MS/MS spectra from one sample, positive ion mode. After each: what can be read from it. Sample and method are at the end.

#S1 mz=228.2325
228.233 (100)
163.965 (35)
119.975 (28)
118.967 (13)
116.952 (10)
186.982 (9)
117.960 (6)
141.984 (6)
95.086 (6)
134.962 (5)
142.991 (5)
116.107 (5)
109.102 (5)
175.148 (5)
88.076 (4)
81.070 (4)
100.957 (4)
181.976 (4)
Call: The ion is C14H30NO+. Elutes at 10.8 min.

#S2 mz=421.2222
341.267 (100) <C18H38NaO4+ (loss of SO3)>
146.982 (6)
321.145 (6)
363.288 (3)
Call: [M+Na]+ of C18H38O7S; probably 2-[2-(2-dodecoxyethoxy)ethoxy]ethyl hydrogen sulfate, CCCCCCCCCCCCOCCOCCOCCOS(=O)(=O)O or a near isomer. Elutes at 10.9 min.
Chance of each structure for C18H38O7S [M+Na]+: 71% 2-[2-(2-dodecoxyethoxy)ethoxy]ethyl hydrogen sulfate, CCCCCCCCCCCCOCCOCCOCCOS(=O)(=O)O; 29% none of these

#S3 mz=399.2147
399.215 (100) <C22H32NaO5+ precursor>
199.073 (87) <C11H12NaO2+>
287.126 (49) <C15H20NaO4+>
299.162 (31) <C17H24NaO3+>
101.096 (30) <C6H13O+>
83.086 (23) <C6H11+>
315.157 (19) <C17H24NaO4+ (loss of C5H8O)>
98.984 (12)
143.011 (11) <C7H4NaO2+>
113.096 (11) <C7H13O+>
171.006 (8)
125.000 (6)
189.016 (5) <C8H6NaO4+>
89.060 (4)
123.042 (4) <C5H8NaO2+>
243.101 (4)
101.060 (3)
358.152 (3)
Call: Best ion formula, uncertain: C22H32NaO5+. A better scan would help confirm this. Elutes at 10.9 min.

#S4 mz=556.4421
89.060 (100) <C4H9O2+>
133.086 (50) <C6H13O3+>
177.112 (19) <C8H17O4+>
85.101 (17) <C6H13+>
117.091 (9) <C6H13O2+>
539.416 (8) <C28H59O9+ (loss of NH3)>
257.250 (6)
87.044 (5) <C4H7O2+>
371.230 (4)
97.102 (4) <C7H13+>
131.070 (3)
130.086 (3)
99.117 (3)
221.138 (3)
301.275 (3)
213.221 (3)
111.117 (2)
169.195 (2)
Call: Tentatively Octaethylene glycol monododecyl ether, CCCCCCCCCCCCOCCOCCOCCOCCOCCOCCOCCOCCO or a related isomer (C28H58O9, [M+NH4]+). Class: Organooxygen compounds. Elutes at 10.9 min.
Chance of each structure for C28H58O9 [M+NH4]+: 58% Octaethylene glycol monododecyl ether, CCCCCCCCCCCCOCCOCCOCCOCCOCCOCCOCCOCCO; 42% none of these

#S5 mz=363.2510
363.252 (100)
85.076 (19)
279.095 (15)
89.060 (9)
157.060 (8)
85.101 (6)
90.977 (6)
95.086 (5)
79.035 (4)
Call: Best ion formula, uncertain: C20H36NaO4+. A better scan would help confirm this. Elutes at 10.9 min.

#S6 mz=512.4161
89.060 (100) <C4H9O2+>
133.086 (56) <C6H13O3+>
85.101 (18) <C6H13+>
177.112 (17) <C8H17O4+>
495.391 (11) <C26H55O8+ (loss of NH3)>
327.202 (9) <C14H31O8+>
257.248 (7) <C16H33O2+>
283.263 (6)
256.263 (6) <C16H34NO+>
301.274 (5)
97.101 (4) <C7H13+>
117.091 (4) <C6H13O2+>
87.044 (4)
130.086 (3)
99.117 (3)
111.117 (3)
213.222 (2)
Call: [M+NH4]+ of C26H54O8; probably Dodecylheptaglycol, CCCCCCCCCCCCOCCOCCOCCOCCOCCOCCOCCO or a near isomer. Class: Organooxygen compounds. Elutes at 10.9 min.
Chance of each structure for C26H54O8 [M+NH4]+: 70% Dodecylheptaglycol, CCCCCCCCCCCCOCCOCCOCCOCCOCCOCCOCCO; 30% none of these

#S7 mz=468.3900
89.060 (100)
133.086 (52)
451.364 (18) <C24H51O7+ (loss of NH3)>
177.113 (16)
85.101 (16) <C6H13+>
283.176 (13) <C12H27O7+>
257.248 (7) <C16H33O2+>
97.101 (4)
117.091 (3)
301.275 (3)
107.071 (3)
111.117 (2)
87.044 (2)
130.087 (2)
239.149 (2)
195.123 (2)
Call: Likely formula C24H50O7 ([M+NH4]+, ion C24H54NO7+). Class: Organooxygen compounds. Elutes at 10.9 min.
Chance of each structure for C24H50O7 [M+NH4]+: 38% Hexaethylene glycol monododecyl ether, CCCCCCCCCCCCOCCOCCOCCOCCOCCOCCO; 5% CCCCCCCCCCC(C)OCCOCCOCCOCCOCCOCCO (in silico); 57% none of these

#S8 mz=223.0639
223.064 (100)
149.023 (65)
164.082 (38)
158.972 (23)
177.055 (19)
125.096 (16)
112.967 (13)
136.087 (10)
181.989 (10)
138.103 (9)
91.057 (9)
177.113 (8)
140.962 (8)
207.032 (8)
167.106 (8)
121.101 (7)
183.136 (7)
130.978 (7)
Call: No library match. No confident formula. Small ions: 136.087 C7H10N3+, 125.096 C8H13O+. Elutes at 10.9 min.

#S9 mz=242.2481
242.248 (100) <C15H32NO+ precursor>
88.076 (11) <C4H10NO+>
102.091 (5) <C5H12NO+>
226.043 (3)
Call: Likely formula C15H31NO ([M+H]+, ion C15H32NO+). Elutes at 10.9 min.
Chance of each structure for C15H31NO [M+H]+: 26% N-tridecylacetamide, CCCCCCCCCCCCCNC(C)=O; 9% 4-undecylmorpholine, CCCCCCCCCCCN1CCOCC1; 8% Pentadecanamide, CCCCCCCCCCCCCCC(N)=O; 57% none of these

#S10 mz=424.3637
89.060 (100)
133.086 (53)
407.337 (22) <C22H47O6+ (loss of NH3)>
85.101 (18) <C6H13+>
239.149 (17) <C10H23O6+>
177.112 (12)
257.248 (6)
97.101 (4)
107.070 (4)
151.096 (4)
195.123 (3)
130.086 (3)
169.195 (3)
111.117 (3)
113.132 (2)
301.273 (2)
Call: [M+NH4]+ of C22H46O6; probably Laureth-5, CCCCCCCCCCCCOCCOCCOCCOCCOCCO or a near isomer. Class: Organooxygen compounds. Elutes at 10.9 min.
Chance of each structure for C22H46O6 [M+NH4]+: 82% Laureth-5, CCCCCCCCCCCCOCCOCCOCCOCCOCCO; 18% none of these

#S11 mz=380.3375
89.060 (100)
133.086 (41)
363.311 (40) <C20H43O5+ (loss of NH3)>
195.123 (37) <C8H19O5+>
85.101 (17) <C6H13+>
177.112 (9)
107.070 (8) <C4H11O3+>
339.158 (7)
151.097 (6) <C6H15O4+>
257.248 (4)
142.939 (3)
130.086 (3)
99.117 (3)
97.101 (3)
111.117 (2)
Call: [M+NH4]+ of C20H42O5; probably 3,6,9,12-Tetraoxatetracosan-1-ol, CCCCCCCCCCCCOCCOCCOCCOCCO or a near isomer. Class: Organooxygen compounds. Elutes at 10.9 min.
Chance of each structure for C20H42O5 [M+NH4]+: 83% 3,6,9,12-Tetraoxatetracosan-1-ol, CCCCCCCCCCCCOCCOCCOCCOCCO; 6% 2-[2-[2-[2-(3-methylundecoxy)ethoxy]ethoxy]ethoxy]ethanol, CCCCCCCCC(C)CCOCCOCCOCCOCCO; 11% none of these

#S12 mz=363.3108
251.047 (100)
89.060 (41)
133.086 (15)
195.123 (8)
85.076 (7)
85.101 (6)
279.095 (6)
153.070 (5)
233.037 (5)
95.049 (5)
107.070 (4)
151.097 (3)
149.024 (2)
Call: The ion is C20H43O5+. Elutes at 10.9 min.

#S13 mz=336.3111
89.060 (100)
151.097 (65) <C6H15O4+>
133.086 (28)
319.284 (19) <C18H39O4+ (loss of NH3)>
85.101 (18) <C6H13+>
107.070 (7) <C4H11O3+>
97.101 (4) <C7H13+>
95.086 (4) <C7H11+>
109.101 (4)
81.070 (4)
130.086 (3)
111.117 (3)
83.086 (2)
Call: [M+NH4]+ of C18H38O4; probably Triethylene Glycol Monododecyl Ether, CCCCCCCCCCCCOCCOCCOCCO or a near isomer. Class: Organooxygen compounds. Elutes at 10.9 min.
Chance of each structure for C18H38O4 [M+NH4]+: 72% Triethylene Glycol Monododecyl Ether, CCCCCCCCCCCCOCCOCCOCCO; 6% 2-[2-[2-(10-methylundecoxy)ethoxy]ethoxy]ethanol, CC(C)CCCCCCCCCOCCOCCOCCO; 5% 2-[2-[2-(3-methylundecoxy)ethoxy]ethoxy]ethanol, CCCCCCCCC(C)CCOCCOCCOCCO; 4% 2-[2-[2-(9-methylundecoxy)ethoxy]ethoxy]ethanol, CCC(C)CCCCCCCCOCCOCCOCCO; 3% 2-[2-[2-(5-methylundecoxy)ethoxy]ethoxy]ethanol, CCCCCCC(C)CCCCOCCOCCOCCO; 10% none of these

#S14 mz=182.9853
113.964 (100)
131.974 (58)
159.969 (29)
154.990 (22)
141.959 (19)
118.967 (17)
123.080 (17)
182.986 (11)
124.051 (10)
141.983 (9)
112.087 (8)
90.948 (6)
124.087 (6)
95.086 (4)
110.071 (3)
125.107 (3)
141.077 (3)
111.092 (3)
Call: Likely inorganic or metal-containing ion. A better scan would help confirm this. Elutes at 11.0 min.

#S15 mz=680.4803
495.266 (100) <C30H40O4P+>
439.204 (55) <C26H32O4P+>
607.391 (50) <C38H56O4P+ (loss of C4H11N)>
551.329 (49) <C34H48O4P+>
383.141 (31) <C22H24O4P+>
663.454 (29) <C42H64O4P+ (loss of NH3)>
327.078 (13) <C18H16O4P+>
Call: Likely Tris(2,4-di-tert-butylphenyl)phosphate, CC(C)(C)c1ccc(OP(=O)(Oc2ccc(C(C)(C)C)cc2C(C)(C)C)Oc2ccc(C(C)(C)C)cc2C(C)(C)C)c(C(C)(C)C)c1 (C42H63O4P, [M+NH4]+). Class: Organic phosphoric acids and derivatives. Elutes at 11.0 min.
Chance of each structure for C42H63O4P [M+NH4]+: 84% Tris(2,4-di-tert-butylphenyl)phosphate, CC(C)(C)c1ccc(OP(=O)(Oc2ccc(C(C)(C)C)cc2C(C)(C)C)Oc2ccc(C(C)(C)C)cc2C(C)(C)C)c(C(C)(C)C)c1; 16% none of these

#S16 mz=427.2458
427.247 (100) <C24H36NaO5+ precursor>
324.326 (29)
81.070 (14) <C6H9+>
95.086 (12) <C7H11+>
109.101 (9) <C8H13+>
301.141 (9) <C16H22NaO4+>
167.105 (9) <C8H16NaO2+>
315.122 (8)
209.079 (8) <C9H14NaO4+>
123.117 (7) <C9H15+>
267.120 (7) <C12H20NaO5+>
97.065 (7) <C6H9O+>
121.101 (6) <C9H13+>
93.070 (6) <C7H9+>
123.080 (6) <C8H11O+>
83.086 (6) <C6H11+>
123.042 (6) <C5H8NaO2+>
129.054 (6) <C6H9O3+>
Call: Likely formula C24H36O5 ([M+Na]+, ion C24H36NaO5+). Class: Benzene and substituted derivatives. A better scan would help confirm this. Elutes at 11.0 min.
Chance of each structure for C24H36O5 [M+Na]+: 8% CCCCC(CC)COC(=O)c1ccccc1C(=O)OCC(CC)CCC(C)=O (in silico); 4% 2-O-octanoyl 1-O-octyl benzene-1,2-dicarboxylate, CCCCCCCCOC(=O)c1ccccc1C(=O)OC(=O)CCCCCCC; 88% none of these

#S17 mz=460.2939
363.311 (100) <C20H43O5+ (loss of H3NO3S)>
89.060 (98) <C4H9O2+>
133.086 (37) <C6H13O3+>
195.123 (35) <C8H19O5+>
85.101 (14) <C6H13+>
177.112 (11) <C8H17O4+>
151.097 (7) <C6H15O4+>
107.071 (6) <C4H11O3+>
119.086 (5) <C9H11+>
95.086 (4)
97.101 (4)
111.117 (3)
257.248 (3)
83.086 (3)
87.044 (2)
123.081 (2)
Call: [M+NH4]+ of C20H42O8S; probably CCCCCCCCCCCCOCCOCCOCCOCCOS(=O)(=O)O or a near isomer. Class: Organic sulfuric acids and derivatives. Elutes at 11.0 min.
Chance of each structure for C20H42O8S [M+NH4]+: 75% CCCCCCCCCCCCOCCOCCOCCOCCOS(=O)(=O)O; 25% none of these

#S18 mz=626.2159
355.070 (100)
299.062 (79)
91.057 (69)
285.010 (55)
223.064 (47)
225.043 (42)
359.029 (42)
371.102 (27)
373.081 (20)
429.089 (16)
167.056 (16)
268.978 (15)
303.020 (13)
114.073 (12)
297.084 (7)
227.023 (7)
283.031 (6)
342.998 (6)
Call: Likely siloxane background ion. Elutes at 11.1 min.

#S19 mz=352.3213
335.295 (100) <C22H39O2+ (loss of NH3)>
95.086 (98) <C7H11+>
81.070 (79) <C6H9+>
109.101 (56) <C8H13+>
83.086 (33) <C6H11+>
123.117 (32) <C9H15+>
352.323 (27) <C22H42NO2+ precursor>
97.101 (26) <C7H13+>
121.101 (19) <C9H13+>
317.285 (18) <C22H37O+ (loss of H2O + NH3)>
137.133 (14) <C10H17+>
97.065 (12) <C6H9O+>
135.117 (11) <C10H15+>
93.070 (11) <C7H9+>
79.054 (10) <C6H7+>
165.164 (10) <C12H21+>
119.086 (9) <C9H11+>
275.237 (9) <C19H31O+ (loss of C3H11NO)>
Call: Tentatively the lipid FA 22:3 (C22H38O2, [M+NH4]+). Elutes at 11.1 min.

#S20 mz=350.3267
89.060 (100)
151.097 (84) <C6H15O4+>
133.086 (26)
93.070 (20) <C7H9+>
333.301 (17) <C19H41O4+ (loss of NH3)>
133.101 (13) <C10H13+>
85.101 (12) <C6H13+>
107.070 (7) <C4H11O3+>
109.089 (6)
279.095 (6)
95.085 (5) <C7H11+>
101.060 (5) <C5H9O2+>
182.190 (5) <C12H24N+>
200.201 (5)
107.085 (5) <C8H11+>
83.086 (4) <C6H11+>
109.101 (4) <C8H13+>
332.295 (4)
Call: Tentatively 2-[2-(2-tridecoxyethoxy)ethoxy]ethanol, CCCCCCCCCCCCCOCCOCCOCCO or a related isomer (C19H40O4, [M+NH4]+). Class: Organooxygen compounds. Elutes at 11.2 min.
Chance of each structure for C19H40O4 [M+NH4]+: 53% 2-[2-(2-tridecoxyethoxy)ethoxy]ethanol, CCCCCCCCCCCCCOCCOCCOCCO; 47% none of these

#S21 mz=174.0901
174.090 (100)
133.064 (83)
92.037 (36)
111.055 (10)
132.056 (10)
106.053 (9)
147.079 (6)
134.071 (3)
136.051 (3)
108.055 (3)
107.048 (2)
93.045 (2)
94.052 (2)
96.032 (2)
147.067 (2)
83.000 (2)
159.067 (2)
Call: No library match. No confident formula. Small ions: 132.056 C7H6N3+. Elutes at 11.2 min.

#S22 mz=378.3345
378.335 (100) <C22H45NNaO2+ precursor>
157.142 (35)
156.138 (34) <C9H18NO+>
103.075 (24) <C5H11O2+>
87.044 (22) <C4H7O2+>
103.039 (20)
89.060 (19)
85.101 (17) <C6H13+>
151.096 (17)
107.071 (13)
119.071 (10)
147.065 (9)
97.065 (8) <C6H9O+>
179.092 (7)
100.076 (6) <C5H10NO+>
165.077 (5)
99.044 (5) <C5H7O2+>
123.081 (4) <C8H11O+>
Call: Likely formula C22H45NO2 ([M+Na]+, ion C22H45NNaO2+). Class: Fatty Acyls. Another ion of the same compound would help confirm this. Elutes at 11.2 min.

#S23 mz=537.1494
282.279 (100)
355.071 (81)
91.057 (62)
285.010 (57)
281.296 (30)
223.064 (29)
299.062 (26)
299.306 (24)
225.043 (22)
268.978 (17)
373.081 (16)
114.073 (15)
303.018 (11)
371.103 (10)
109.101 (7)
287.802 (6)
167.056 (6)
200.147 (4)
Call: Likely siloxane background ion. Elutes at 11.2 min.

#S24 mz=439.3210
353.248 (100) <C24H33O2+ (loss of C5H10O)>
439.322 (54) <C29H43O3+ precursor>
109.101 (28) <C8H13+>
297.185 (15) <C20H25O2+>
123.117 (13) <C9H15+>
95.086 (11) <C7H11+>
151.148 (11) <C11H19+>
327.198 (9)
149.133 (8) <C11H17+>
97.101 (8) <C7H13+>
195.138 (7) <C12H19O2+>
137.133 (6) <C10H17+>
89.060 (6)
209.079 (5)
97.065 (5) <C6H9O+>
83.086 (5) <C6H11+>
202.232 (5)
421.368 (5)
Call: Best ion formula, uncertain: C29H43O3+. Elutes at 11.2 min.

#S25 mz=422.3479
89.060 (100)
87.044 (64) <C4H7O2+>
103.039 (57) <C4H7O3+>
195.123 (54) <C8H19O5+>
163.097 (45) <C7H15O4+>
133.086 (41)
85.101 (39) <C6H13+>
147.102 (21) <C7H15O3+>
97.065 (21) <C6H9O+>
103.075 (18) <C5H11O2+>
209.102 (18) <C8H17O6+>
149.023 (13)
151.097 (12) <C6H15O4+>
107.070 (12) <C4H11O3+>
123.081 (11) <C8H11O+>
83.086 (11) <C6H11+>
377.327 (10) <C21H45O5+ (loss of CH3NO)>
223.118 (10) <C9H19O6+>
Call: Likely formula C22H44O6 ([M+NH4]+, ion C22H48NO6+). Elutes at 11.2 min.
Chance of each structure for C22H44O6 [M+NH4]+: 22% 2-[2-[2-(2-dodecoxyethoxy)ethoxy]ethoxy]ethyl acetate, CCCCCCCCCCCCOCCOCCOCCOCCOC(C)=O; 14% methyl 3-[2-[2-(2-dodecoxyethoxy)ethoxy]ethoxy]propanoate, CCCCCCCCCCCCOCCOCCOCCOCCC(=O)OC; 64% none of these

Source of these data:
Source given for the study: environmental samples
Acquired on: Q Exactive
Method: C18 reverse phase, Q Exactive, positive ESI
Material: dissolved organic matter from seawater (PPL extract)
Extract: solid phase extraction (PPL), methanol
Data set: Lab ETNP 2017 and 2018
Accession: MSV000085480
